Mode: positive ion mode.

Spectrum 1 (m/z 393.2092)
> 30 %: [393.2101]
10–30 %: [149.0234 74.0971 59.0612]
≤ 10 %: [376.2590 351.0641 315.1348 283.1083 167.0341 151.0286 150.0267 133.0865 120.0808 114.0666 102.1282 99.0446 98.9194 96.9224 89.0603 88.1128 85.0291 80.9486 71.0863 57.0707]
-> Small ions: 120.0808 C8H10N+, 102.1282 C6H16N+, 89.0603 C4H9O2+, 88.1128 C5H14N+, 85.0291 C4H5O2+, 74.0971 C4H12N+, 71.0863 C5H11+, 59.0612 C2H7N2+, 57.0707 C4H9+. RT = 45 s

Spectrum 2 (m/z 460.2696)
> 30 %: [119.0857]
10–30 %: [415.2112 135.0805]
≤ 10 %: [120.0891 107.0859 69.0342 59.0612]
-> Small ions: 119.0857 C9H11+, 107.0859 C8H11+, 59.0612 C2H7N2+. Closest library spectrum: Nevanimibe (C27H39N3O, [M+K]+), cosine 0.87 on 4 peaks; too weak to name it. RT = 46 s

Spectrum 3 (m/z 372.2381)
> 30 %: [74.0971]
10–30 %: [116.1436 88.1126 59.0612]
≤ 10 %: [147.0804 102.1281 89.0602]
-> Ion formula probably C19H34NO6+. This spectrum alone may not be enough to confirm it. (p = 0.52). RT = 47 s.
Peak formulas, by exact mass: 147.0804 C10H11O+; 116.1436 C7H18N+; 102.1281 C6H16N+; 89.0602 C4H9O2+; 88.1126 C5H14N+; 74.0971 C4H12N+

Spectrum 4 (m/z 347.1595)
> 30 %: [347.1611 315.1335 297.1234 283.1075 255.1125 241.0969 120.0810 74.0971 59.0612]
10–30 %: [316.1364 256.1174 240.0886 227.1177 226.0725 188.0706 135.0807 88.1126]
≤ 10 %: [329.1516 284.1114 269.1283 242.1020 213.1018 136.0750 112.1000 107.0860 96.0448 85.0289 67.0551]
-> Ion formula probably C18H23N2O5+. This spectrum alone may not be enough to confirm it. (p = 0.55). RT = 47 s.
Peak formulas, by exact mass: 347.1611 C18H23N2O5+ (precursor); 329.1516 C18H21N2O4+ (loss of H2O); 315.1335 C17H19N2O4+ (loss of CH4O); 297.1234 C17H17N2O3+ (loss of CH6O2); 283.1075 C16H15N2O3+ (loss of C2H8O2); 269.1283 C16H17N2O2+ (loss of C2H6O3); 255.1125 C15H15N2O2+ (loss of C3H8O3); 241.0969 C14H13N2O2+; 240.0886 C11H14NO5+; 227.1177 C14H15N2O+; 226.0725 C10H12NO5+; 213.1018 C13H13N2O+; 188.0706 C11H10NO2+; 136.0750 C8H10NO+; 135.0807 C9H11O+; 120.0810 C8H10N+; 107.0860 C8H11+; 96.0448 C5H6NO+; 88.1126 C5H14N+; 85.0289 C4H5O2+; 74.0971 C4H12N+; 67.0551 C5H7+; 59.0612 C2H7N2+

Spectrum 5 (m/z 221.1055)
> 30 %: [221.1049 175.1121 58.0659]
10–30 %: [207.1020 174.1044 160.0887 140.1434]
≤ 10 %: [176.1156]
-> Small ions: 140.1434 C9H18N+, 58.0659 C3H8N+. RT = 48 s

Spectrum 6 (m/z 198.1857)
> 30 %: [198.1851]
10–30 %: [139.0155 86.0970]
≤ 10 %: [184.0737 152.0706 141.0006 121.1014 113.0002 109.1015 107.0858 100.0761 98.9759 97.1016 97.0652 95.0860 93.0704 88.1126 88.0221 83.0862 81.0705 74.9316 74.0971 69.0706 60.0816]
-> Ion formula probably C12H24NO+. A better scan would help confirm this. (p = 0.73). RT = 48 s.
Peak formulas, by exact mass: 198.1851 C12H24NO+ (precursor); 121.1014 C9H13+ (loss of C3H11NO); 109.1015 C8H13+ (loss of C4H11NO); 107.0858 C8H11+ (loss of C4H13NO); 100.0761 C5H10NO+ (loss of C7H14); 97.1016 C7H13+; 97.0652 C6H9O+; 95.0860 C7H11+; 93.0704 C7H9+; 88.1126 C5H14N+; 86.0970 C5H12N+; 83.0862 C6H11+; 81.0705 C6H9+; 74.0971 C4H12N+; 69.0706 C5H9+; 60.0816 C3H10N+

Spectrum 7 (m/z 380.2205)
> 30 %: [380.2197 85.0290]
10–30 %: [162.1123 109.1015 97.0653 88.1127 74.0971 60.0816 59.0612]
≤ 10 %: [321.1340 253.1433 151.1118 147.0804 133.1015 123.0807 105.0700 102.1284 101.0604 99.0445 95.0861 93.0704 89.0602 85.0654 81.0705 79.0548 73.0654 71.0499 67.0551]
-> Ion formula probably C19H35KNO4+. This ion alone may not settle the call. (p = 0.54). RT = 48 s.
Peak formulas, by exact mass: 380.2197 C19H35KNO4+ (precursor); 253.1433 C14H21O4+; 162.1123 C7H16NO3+; 151.1118 C10H15O+; 147.0804 C10H11O+; 133.1015 C10H13+; 123.0807 C8H11O+; 109.1015 C8H13+; 105.0700 C8H9+; 102.1284 C6H16N+; 101.0604 C5H9O2+; 99.0445 C5H7O2+; 97.0653 C6H9O+; 95.0861 C7H11+; 93.0704 C7H9+; 88.1127 C5H14N+; 85.0654 C5H9O+; 85.0290 C4H5O2+; 81.0705 C6H9+; 79.0548 C6H7+; 74.0971 C4H12N+; 73.0654 C4H9O+; 71.0499 C4H7O+; 67.0551 C5H7+; 60.0816 C3H10N+

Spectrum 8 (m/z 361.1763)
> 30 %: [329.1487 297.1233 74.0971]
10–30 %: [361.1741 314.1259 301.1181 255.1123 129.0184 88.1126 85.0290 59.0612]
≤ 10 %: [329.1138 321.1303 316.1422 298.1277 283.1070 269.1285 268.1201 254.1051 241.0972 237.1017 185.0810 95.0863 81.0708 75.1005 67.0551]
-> Ion C19H25N2O5+, likely [M+H]+ of C19H24N2O5; structure open. A better scan would help confirm this. (p = 0.79). RT = 49 s.
Peak formulas, by exact mass: 361.1741 C19H25N2O5+ (precursor); 329.1487 C18H21N2O4+ (loss of CH4O); 314.1259 C17H18N2O4+•; 301.1181 C16H17N2O4+ (loss of C3H8O); 297.1233 C17H17N2O3+ (loss of C2H8O2); 283.1070 C16H15N2O3+ (loss of C3H10O2); 269.1285 C16H17N2O2+ (loss of C3H8O3); 268.1201 C13H18NO5+ (loss of C6H7N); 255.1123 C15H15N2O2+; 241.0972 C14H13N2O2+; 185.0810 C9H13O4+; 129.0184 C5H5O4+; 95.0863 C7H11+; 88.1126 C5H14N+; 85.0290 C4H5O2+; 81.0708 C6H9+; 74.0971 C4H12N+; 67.0551 C5H7+; 59.0612 C2H7N2+

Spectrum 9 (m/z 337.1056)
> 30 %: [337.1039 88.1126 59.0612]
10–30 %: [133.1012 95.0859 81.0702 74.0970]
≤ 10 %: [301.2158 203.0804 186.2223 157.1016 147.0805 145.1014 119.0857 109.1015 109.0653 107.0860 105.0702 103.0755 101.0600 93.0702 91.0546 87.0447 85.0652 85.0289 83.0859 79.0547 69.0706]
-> Small ions: 157.1016 C12H13+, 145.1014 C11H13+, 133.1012 C10H13+, 119.0857 C9H11+, 109.1015 C8H13+, 107.0860 C8H11+, 105.0702 C8H9+, 95.0859 C7H11+, 93.0702 C7H9+, 91.0546 C7H7+, 88.1126 C5H14N+, 87.0447 C4H7O2+, 85.0289 C4H5O2+, 83.0859 C6H11+, 81.0702 C6H9+, 79.0547 C6H7+, 74.0970 C4H12N+, 69.0706 C5H9+, 59.0612 C2H7N2+. Candidate ion formulas, none certain: C12H21N2O7S+ (92% of fragment height). RT = 49 s

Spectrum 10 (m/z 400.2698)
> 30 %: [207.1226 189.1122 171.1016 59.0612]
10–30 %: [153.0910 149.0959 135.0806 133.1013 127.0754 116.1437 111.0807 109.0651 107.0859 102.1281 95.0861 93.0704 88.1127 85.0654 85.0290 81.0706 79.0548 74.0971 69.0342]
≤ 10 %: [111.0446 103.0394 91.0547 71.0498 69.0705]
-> Small ions: 133.1013 C10H13+, 116.1437 C7H18N+, 107.0859 C8H11+, 103.0394 C4H7O3+, 102.1281 C6H16N+, 95.0861 C7H11+, 93.0704 C7H9+, 91.0547 C7H7+, 88.1127 C5H14N+, 85.0290 C4H5O2+, 81.0706 C6H9+, 79.0548 C6H7+, 74.0971 C4H12N+, 69.0705 C5H9+, 69.0342 C4H5O+, 59.0612 C2H7N2+. RT = 49 s

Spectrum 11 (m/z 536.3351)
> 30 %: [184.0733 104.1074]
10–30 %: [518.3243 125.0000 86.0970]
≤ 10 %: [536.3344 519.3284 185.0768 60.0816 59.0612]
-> A weak lead: LPC 18:2;O, C26H50NO8P, [M+H]+. (p = 0.95). RT = 50 s.
Peak formulas, by exact mass: 536.3344 C26H51NO8P+ (precursor); 518.3243 C26H49NO7P+ (loss of H2O); 125.0000 C2H6O4P+; 104.1074 C5H14NO+; 86.0970 C5H12N+; 60.0816 C3H10N+

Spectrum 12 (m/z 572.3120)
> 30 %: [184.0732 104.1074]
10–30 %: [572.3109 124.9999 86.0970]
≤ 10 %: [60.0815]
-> Small ions: 104.1074 C5H14NO+, 86.0970 C5H12N+, 60.0815 C3H10N+. RT = 50 s

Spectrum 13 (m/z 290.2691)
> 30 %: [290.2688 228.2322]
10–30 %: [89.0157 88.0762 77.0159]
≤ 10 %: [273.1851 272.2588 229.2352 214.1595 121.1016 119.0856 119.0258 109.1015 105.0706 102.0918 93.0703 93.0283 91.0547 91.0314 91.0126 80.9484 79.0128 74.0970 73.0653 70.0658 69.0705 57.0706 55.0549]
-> Ion formula probably C16H36NO3+. A better scan would help confirm this. (p = 0.83). RT = 51 s.
Peak formulas, by exact mass: 290.2688 C16H36NO3+ (precursor); 272.2588 C16H34NO2+ (loss of H2O); 228.2322 C14H30NO+ (loss of C2H6O2); 121.1016 C9H13+; 119.0856 C9H11+; 109.1015 C8H13+; 105.0706 C8H9+; 102.0918 C5H12NO+; 93.0703 C7H9+; 91.0547 C7H7+; 88.0762 C4H10NO+; 74.0970 C4H12N+; 73.0653 C4H9O+; 70.0658 C4H8N+; 69.0705 C5H9+; 57.0706 C4H9+; 55.0549 C4H7+
Candidates for C16H32O3 [M+NH4]+, with the chance of each: 16-hydroxypalmitic acid, O=C(O)CCCCCCCCCCCCCCCO: 19%; none of these: 81%

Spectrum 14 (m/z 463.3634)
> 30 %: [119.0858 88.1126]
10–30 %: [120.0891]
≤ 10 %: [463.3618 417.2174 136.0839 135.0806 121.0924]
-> Small ions: 119.0858 C9H11+, 88.1126 C5H14N+. Candidate ion formulas, none certain: C26H47N4O3+ (68% of fragment height). RT = 51 s

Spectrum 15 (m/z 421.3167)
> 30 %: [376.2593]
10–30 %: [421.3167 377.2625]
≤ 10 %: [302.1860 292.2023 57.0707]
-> Mass differences fit C2H7N to 376.2593. Candidate ion formulas, none certain: C23H41N4O3+ (63% of fragment height). RT = 51 s

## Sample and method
Organism: Homo sapiens
Study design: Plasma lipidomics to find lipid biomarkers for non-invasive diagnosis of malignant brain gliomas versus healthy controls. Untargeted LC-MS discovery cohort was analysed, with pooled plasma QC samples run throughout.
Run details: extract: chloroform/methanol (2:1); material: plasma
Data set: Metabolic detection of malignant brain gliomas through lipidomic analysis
